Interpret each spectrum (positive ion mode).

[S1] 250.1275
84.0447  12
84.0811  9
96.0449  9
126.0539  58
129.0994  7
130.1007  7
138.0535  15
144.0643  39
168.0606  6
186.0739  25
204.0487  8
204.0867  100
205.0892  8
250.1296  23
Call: Tentatively CCOC1OC(CO)C(O)C(O)C1NC(C)=O (C10H19NO6, [M+H]+). Likely class: Organooxygen compounds. (p = 0.59). Retention 95 s.
Candidates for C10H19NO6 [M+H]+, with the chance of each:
  CCOC1OC(CO)C(O)C(O)C1NC(C)=O, p=0.59
  other, p=0.41

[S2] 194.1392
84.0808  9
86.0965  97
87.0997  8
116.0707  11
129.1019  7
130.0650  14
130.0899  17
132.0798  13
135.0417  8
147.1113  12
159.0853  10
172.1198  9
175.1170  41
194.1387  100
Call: Small ions: 86.0965 C5H12N+. Retention 95 s.

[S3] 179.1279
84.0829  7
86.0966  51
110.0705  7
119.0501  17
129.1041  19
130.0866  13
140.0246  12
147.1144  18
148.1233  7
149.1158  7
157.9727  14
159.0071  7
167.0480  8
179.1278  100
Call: Small ions: 149.1158 C7H17O3+, 86.0966 C5H12N+. Retention 95 s.

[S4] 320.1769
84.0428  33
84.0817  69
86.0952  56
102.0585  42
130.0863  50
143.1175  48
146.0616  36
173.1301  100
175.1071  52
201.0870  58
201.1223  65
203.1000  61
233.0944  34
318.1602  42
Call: Small ions: 86.0952 C5H12N+, 84.0817 C5H10N+. Retention 96 s.

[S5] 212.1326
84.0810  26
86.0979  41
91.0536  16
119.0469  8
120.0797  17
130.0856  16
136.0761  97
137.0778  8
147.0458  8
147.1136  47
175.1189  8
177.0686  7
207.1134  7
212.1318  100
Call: Unknown. Retention 97 s.

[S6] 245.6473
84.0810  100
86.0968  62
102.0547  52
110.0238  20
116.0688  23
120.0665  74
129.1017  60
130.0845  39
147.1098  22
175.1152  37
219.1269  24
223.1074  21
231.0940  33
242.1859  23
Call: No confident match or formula. Retention 97 s.

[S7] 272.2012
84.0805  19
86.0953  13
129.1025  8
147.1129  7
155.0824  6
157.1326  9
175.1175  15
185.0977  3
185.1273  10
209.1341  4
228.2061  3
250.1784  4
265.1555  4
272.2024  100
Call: Assigned ions: 86.0953 C5H12N+, 84.0805 C5H10N+. Tentative composition C18H26NO+. Retention 99 s.

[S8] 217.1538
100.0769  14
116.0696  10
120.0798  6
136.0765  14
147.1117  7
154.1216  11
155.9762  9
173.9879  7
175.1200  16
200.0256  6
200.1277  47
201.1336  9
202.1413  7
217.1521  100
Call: Formula candidates: C10H21N2O3+ (47% of fragment height). If right, neutral C10H20N2O3, [M+H]+. Under C10H21N2O3+: peaks explained: 200.1277 C10H18NO3+, 154.1216 C9H16NO+, 147.1117 C6H15N2O2+, 136.0765 C8H10NO+, 120.0798 C8H10N+, 116.0696 C5H10NO2+. Mass differences fit NH3 to 200.1277. Retention 100 s.

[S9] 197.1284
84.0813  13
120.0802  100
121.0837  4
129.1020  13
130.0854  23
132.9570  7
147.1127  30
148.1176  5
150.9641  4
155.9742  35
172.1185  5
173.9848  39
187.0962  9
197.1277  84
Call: Composition C10H17N2O2+; not identified further. A better scan would help confirm this. (p = 0.91). Retention 102 s.

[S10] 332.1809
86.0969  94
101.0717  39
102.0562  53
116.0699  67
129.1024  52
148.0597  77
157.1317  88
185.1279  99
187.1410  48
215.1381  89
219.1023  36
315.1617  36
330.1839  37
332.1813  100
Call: Peaks explained: 215.1381 C10H19N2O3+, 185.1279 C9H17N2O2+, 86.0969 C5H12N+. Tentative composition C14H26N3O6+. (p = 0.53). Retention 102 s.

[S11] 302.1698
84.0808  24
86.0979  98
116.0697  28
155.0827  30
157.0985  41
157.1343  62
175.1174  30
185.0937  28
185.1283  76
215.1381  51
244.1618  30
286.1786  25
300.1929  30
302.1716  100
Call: C13H24N3O5+; most likely C13H23N3O5 as [M+H]+. No structure assigned. (p = 0.83). Retention 102 s.

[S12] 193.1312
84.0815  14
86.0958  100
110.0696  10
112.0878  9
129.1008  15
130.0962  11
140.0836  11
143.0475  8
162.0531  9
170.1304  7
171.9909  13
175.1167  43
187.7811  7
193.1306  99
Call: Small ions: 86.0958 C5H12N+, 84.0815 C5H10N+. Retention 103 s.

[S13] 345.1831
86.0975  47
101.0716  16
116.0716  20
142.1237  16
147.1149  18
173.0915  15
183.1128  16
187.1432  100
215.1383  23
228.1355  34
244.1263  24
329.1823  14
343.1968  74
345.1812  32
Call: Small ions: 101.0716 C4H9N2O+. Retention 103 s.

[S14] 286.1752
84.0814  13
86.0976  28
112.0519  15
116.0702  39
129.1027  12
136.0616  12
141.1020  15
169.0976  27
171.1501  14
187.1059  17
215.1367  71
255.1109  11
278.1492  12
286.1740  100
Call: Assigned ions: 187.1059 C8H15N2O3+, 169.0976 C8H13N2O2+, 141.1020 C7H13N2O+, 129.1027 C6H13N2O+, 116.0702 C5H10NO2+, 84.0814 C5H10N+. C13H24N3O4+; most likely C13H23N3O4 as [M+H]+. No structure assigned. (p = 0.74). Retention 103 s.
Candidates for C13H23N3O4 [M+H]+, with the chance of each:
  Ala-Pro-Val, CC(N)C(=O)N1CCCC1C(=O)NC(C(=O)O)C(C)C, p=0.24
  other, p=0.76

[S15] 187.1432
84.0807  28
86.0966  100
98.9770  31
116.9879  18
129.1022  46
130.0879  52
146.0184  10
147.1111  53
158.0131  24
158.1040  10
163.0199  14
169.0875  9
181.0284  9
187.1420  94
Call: C9H19N2O2+; most likely C9H18N2O2 as [M+H]+. No structure assigned. A better scan would help confirm this. (p = 0.76). Retention 105 s.

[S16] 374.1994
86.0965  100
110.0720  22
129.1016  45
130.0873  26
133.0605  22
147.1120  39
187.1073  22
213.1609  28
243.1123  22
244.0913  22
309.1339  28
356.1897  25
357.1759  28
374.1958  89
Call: Mass differences fit H2O to 356.1897. Small ions: 147.1120 C6H15N2O2+, 86.0965 C5H12N+. Retention 108 s.

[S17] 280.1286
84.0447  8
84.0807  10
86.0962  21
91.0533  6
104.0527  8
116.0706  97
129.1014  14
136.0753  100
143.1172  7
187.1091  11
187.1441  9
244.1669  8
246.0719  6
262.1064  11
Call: Peaks explained: 136.0753 C8H10NO+, 116.0706 C5H10NO2+. C13H18N3O4+; most likely C13H17N3O4 as [M+H]+. No structure assigned. Likely class: Carboxylic acids and derivatives. (p = 0.90). Retention 109 s.
Candidates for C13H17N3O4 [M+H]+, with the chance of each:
  asparaginyl-phenylalanine, NC(=O)CC(N)C(=O)NC(Cc1ccccc1)C(=O)O, p=0.30
  other, p=0.70

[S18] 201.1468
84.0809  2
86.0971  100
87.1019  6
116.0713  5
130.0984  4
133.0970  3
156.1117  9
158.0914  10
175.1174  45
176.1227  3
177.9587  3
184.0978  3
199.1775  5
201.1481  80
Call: Not annotated. Retention 111 s.

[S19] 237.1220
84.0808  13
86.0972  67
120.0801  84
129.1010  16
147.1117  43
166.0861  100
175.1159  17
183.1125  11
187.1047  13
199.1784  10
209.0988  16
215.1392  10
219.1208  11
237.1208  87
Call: [M+H]+ of C12H16N2O3; a weak lead is Ala-phe, CC(N)C(=O)NC(Cc1ccccc1)C(=O)O or something close to it. (p = 0.58). Retention 114 s.
Candidates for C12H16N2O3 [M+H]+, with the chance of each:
  Ala-phe, CC(N)C(=O)NC(Cc1ccccc1)C(=O)O, p=0.34
  beta-Ala-Phe, NCCC(=O)NC(Cc1ccccc1)C(=O)O, p=0.07
  other, p=0.59

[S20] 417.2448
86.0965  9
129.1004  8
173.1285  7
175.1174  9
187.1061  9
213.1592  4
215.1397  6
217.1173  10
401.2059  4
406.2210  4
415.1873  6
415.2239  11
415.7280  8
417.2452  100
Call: C17H33N6O6+; most likely C17H32N6O6 as [M+H]+. No structure assigned. Likely class: Polypeptides. A better scan would help confirm this. (p = 0.84). Retention 115 s.

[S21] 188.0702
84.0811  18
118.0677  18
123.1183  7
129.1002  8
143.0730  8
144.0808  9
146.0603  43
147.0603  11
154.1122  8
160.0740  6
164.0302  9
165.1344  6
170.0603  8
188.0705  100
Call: Assigned ions: 146.0603 C9H8NO+, 144.0808 C10H10N+. Composition C11H10NO2+; not identified further. Retention 115 s.

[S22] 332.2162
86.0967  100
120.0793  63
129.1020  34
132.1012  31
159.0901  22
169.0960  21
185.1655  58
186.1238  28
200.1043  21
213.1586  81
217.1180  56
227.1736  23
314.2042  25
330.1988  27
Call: Tentative composition C15H30N3O5+. (p = 0.57). Retention 115 s.
Candidates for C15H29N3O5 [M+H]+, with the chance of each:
  Ile-Ser-Ile, CCC(C)C(N)C(=O)NC(CO)C(=O)NC(C(=O)O)C(C)CC, p=0.06
  Leu-Ser-Leu, CC(C)CC(N)C(=O)NC(CO)C(=O)NC(CC(C)C)C(=O)O, p=0.04
  Ser-Ile-Ile, CCC(C)C(NC(=O)C(NC(=O)C(N)CO)C(C)CC)C(=O)O, p=0.03
  Leu-Val-Thr, CC(C)CC(N)C(=O)NC(C(=O)NC(C(=O)O)C(C)O)C(C)C, p=0.03
  other, p=0.84

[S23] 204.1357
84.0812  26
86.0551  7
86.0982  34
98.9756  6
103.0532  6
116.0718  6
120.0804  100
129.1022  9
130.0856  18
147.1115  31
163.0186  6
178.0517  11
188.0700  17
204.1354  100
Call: Tentative composition C8H18N3O3+. A better scan would help confirm this. Retention 118 s.

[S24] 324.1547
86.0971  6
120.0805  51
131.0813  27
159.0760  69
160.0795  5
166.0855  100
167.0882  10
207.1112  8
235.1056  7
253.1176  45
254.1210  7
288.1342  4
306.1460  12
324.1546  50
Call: [M+H]+ of C15H21N3O5; probably Ala-Ser-Phe, CC(N)C(=O)NC(CO)C(=O)NC(Cc1ccccc1)C(=O)O or a near isomer. (p = 0.74). Retention 120 s.
Candidates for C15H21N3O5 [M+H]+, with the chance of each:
  Ala-Ser-Phe, CC(N)C(=O)NC(CO)C(=O)NC(Cc1ccccc1)C(=O)O, p=0.74
  other, p=0.26

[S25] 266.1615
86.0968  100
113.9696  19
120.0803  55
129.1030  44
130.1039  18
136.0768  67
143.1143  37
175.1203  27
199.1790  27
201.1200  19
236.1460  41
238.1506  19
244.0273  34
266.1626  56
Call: Mass differences fit C6H12O6 to 86.0968. Small ions: 129.1030 C6H13N2O+, 120.0803 C8H10N+, 86.0968 C5H12N+. Retention 120 s.

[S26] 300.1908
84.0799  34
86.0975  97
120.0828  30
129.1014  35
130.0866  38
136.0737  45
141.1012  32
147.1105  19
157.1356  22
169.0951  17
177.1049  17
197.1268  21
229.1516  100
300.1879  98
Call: Small ions: 130.0866 C6H12NO2+, 84.0799 C5H10N+. Retention 120 s.

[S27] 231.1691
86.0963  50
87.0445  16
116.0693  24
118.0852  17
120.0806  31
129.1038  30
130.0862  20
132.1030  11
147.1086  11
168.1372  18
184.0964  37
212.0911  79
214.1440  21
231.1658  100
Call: Small ions: 118.0852 C5H12NO2+, 116.0693 C5H10NO2+, 87.0445 C4H7O2+, 86.0963 C5H12N+. Retention 122 s.

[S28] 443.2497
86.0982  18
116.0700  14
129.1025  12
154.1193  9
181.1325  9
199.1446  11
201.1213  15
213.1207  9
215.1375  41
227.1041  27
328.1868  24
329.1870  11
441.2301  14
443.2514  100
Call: Tentative composition C20H35N4O7+. (p = 0.56). Retention 122 s.

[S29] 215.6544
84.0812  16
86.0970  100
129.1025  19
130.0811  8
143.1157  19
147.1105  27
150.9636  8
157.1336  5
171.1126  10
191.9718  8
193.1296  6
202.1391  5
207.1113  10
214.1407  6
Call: Unknown. Retention 123 s.

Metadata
Organism or sample type: Mus musculus
Acquired on: maXis
Preparation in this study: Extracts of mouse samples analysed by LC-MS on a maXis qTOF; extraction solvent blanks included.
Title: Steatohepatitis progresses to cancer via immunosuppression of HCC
